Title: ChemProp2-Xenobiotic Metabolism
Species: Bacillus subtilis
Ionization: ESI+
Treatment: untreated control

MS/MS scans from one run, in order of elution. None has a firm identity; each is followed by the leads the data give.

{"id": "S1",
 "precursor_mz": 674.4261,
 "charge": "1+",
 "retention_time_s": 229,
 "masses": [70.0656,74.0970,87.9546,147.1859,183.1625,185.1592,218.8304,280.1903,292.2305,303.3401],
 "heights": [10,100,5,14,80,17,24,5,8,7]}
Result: Fragments with one fitting formula: 74.0970 C4H12N+, 70.0656 C4H8N+. Formula candidates: C38H60NO9+ (score 0.33, explains 49%). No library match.

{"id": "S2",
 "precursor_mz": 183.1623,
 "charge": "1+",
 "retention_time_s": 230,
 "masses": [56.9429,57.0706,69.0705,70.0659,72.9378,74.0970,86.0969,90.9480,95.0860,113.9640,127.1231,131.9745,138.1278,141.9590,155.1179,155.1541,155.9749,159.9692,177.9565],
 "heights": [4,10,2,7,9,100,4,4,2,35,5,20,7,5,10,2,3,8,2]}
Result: Fragments with one fitting formula: 138.1278 C9H16N+, 127.1231 C7H15N2+, 74.0970 C4H12N+. No confident formula. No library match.

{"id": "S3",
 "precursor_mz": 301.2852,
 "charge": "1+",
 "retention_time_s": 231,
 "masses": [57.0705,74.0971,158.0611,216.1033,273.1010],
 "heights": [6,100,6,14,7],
 "assignment": ["C4H9+","C4H12N+","","",""]}
Result: Tentative composition C17H37N2O2+. A better scan would help confirm this.

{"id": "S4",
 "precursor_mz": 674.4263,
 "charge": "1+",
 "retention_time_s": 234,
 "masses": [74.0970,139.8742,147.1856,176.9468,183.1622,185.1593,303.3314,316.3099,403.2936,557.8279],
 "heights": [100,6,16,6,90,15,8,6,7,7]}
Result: Fragments with one fitting formula: 74.0970 C4H12N+. Formula candidates: C38H60NO9+ (score 0.23, explains 52%). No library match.

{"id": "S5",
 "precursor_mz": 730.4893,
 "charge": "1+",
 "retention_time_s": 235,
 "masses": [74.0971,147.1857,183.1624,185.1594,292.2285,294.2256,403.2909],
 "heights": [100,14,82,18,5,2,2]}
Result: Formula candidates: C42H68NO9+ (score 0.61, explains 63%). If right, neutral C42H67NO9, [M+H]+. Under C42H68NO9+: peaks explained: 292.2285 C18H30NO2+, 74.0971 C4H12N+. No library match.

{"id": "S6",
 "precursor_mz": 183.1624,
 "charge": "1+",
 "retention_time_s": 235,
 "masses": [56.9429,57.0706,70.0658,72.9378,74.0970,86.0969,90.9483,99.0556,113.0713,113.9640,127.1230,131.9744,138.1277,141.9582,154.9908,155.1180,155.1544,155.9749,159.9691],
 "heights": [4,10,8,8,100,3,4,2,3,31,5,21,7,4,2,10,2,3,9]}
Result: Fragments with one fitting formula: 138.1277 C9H16N+, 127.1230 C7H15N2+, 74.0970 C4H12N+, 70.0658 C4H8N+. No confident formula. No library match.

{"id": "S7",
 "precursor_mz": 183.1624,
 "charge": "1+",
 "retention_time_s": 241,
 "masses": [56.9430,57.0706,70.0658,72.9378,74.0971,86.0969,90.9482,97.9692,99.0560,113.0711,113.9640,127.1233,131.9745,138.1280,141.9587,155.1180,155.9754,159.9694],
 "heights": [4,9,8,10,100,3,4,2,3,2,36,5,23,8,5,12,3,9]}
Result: Fragments with one fitting formula: 138.1280 C9H16N+, 127.1233 C7H15N2+. No confident formula. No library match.

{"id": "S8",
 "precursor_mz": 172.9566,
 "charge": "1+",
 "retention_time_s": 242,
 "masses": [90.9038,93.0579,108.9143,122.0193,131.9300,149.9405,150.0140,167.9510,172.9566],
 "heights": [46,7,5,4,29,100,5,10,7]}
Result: Reads as inorganic or metal-containing ion.

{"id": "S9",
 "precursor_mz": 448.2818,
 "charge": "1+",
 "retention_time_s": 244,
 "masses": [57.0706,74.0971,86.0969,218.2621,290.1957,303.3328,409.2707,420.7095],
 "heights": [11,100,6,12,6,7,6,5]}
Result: Fragments with one fitting formula: 86.0969 C5H12N+, 74.0971 C4H12N+. No confident formula. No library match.

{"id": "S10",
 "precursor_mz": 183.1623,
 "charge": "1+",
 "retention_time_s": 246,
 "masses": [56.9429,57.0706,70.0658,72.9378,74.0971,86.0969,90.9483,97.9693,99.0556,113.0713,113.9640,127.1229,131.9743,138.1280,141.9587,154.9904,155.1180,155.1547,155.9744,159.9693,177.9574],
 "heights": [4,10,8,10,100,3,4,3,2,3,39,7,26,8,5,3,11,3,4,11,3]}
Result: Fragments with one fitting formula: 138.1280 C9H16N+, 127.1229 C7H15N2+, 74.0971 C4H12N+. No confident formula. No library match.

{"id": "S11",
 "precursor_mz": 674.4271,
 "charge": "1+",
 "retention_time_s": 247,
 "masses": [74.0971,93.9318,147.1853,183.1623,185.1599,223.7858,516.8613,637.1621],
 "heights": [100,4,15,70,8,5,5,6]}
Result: Fragments with one fitting formula: 74.0971 C4H12N+. Formula candidates: C38H60NO9+ (score 0.33, explains 54%). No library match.

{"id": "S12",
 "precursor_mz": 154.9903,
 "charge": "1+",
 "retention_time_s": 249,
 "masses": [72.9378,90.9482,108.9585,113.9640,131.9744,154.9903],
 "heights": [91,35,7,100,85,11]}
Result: Reads as inorganic or metal-containing ion.

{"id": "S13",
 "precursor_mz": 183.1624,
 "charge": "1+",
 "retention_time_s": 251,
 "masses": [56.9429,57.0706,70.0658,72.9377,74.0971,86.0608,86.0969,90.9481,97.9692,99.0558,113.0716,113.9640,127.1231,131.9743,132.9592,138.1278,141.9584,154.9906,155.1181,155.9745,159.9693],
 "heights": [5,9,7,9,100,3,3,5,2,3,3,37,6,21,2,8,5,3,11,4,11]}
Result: Fragments with one fitting formula: 138.1278 C9H16N+, 127.1231 C7H15N2+, 74.0971 C4H12N+. No confident formula. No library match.

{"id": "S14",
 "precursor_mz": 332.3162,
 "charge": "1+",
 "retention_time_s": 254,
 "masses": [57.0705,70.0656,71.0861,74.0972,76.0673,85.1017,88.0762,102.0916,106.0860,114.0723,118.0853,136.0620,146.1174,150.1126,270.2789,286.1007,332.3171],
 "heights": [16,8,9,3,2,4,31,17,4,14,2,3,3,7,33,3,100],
 "assignment": ["C4H9+","C4H8N+","C5H11+","C4H12N+","","C6H13+","C4H10NO+","C5H12NO+","C4H12NO2+","","","","C7H16NO2+","C6H16NO3+","C17H36NO+","","C19H42NO3+ precursor"]}
Result: Likely formula C19H41NO3 ([M+H]+, ion C19H42NO3+). Likely class: Organonitrogen compounds.
Candidates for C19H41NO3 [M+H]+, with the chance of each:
- CCCCCCCCCCCCCN(CCO)CCOCCO (in silico) (0.20)
- not listed (0.80)

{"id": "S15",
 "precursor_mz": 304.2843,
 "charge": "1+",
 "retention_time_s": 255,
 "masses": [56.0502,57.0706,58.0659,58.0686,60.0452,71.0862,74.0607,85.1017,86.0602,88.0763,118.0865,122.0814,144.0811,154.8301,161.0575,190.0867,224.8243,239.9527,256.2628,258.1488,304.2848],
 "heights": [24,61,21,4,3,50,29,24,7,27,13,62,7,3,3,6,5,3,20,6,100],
 "assignment": ["C3H6N+","C4H9+","C3H8N+","","C2H6NO+","C5H11+","C3H8NO+","C6H13+","C4H8NO+","C4H10NO+","C5H12NO2+","C4H12NO3+","","","","","","","","","C17H38NO3+ precursor"]}
Result: Likely formula C17H37NO3 ([M+H]+, ion C17H38NO3+). Likely class: Organonitrogen compounds.
Candidates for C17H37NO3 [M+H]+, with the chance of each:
- N,N-bis(2-hydroxyethyl)tridecan-1-amine oxide, CCCCCCCCCCCCC[N+]([O-])(CCO)CCO (0.49)
- not listed (0.51)

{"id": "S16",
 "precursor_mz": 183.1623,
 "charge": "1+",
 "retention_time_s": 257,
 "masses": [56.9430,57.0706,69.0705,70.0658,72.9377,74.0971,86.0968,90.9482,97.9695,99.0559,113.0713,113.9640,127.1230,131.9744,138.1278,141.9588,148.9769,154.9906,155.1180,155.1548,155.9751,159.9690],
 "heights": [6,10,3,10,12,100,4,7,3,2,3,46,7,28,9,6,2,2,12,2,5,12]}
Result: Fragments with one fitting formula: 138.1278 C9H16N+, 127.1230 C7H15N2+. No confident formula. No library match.
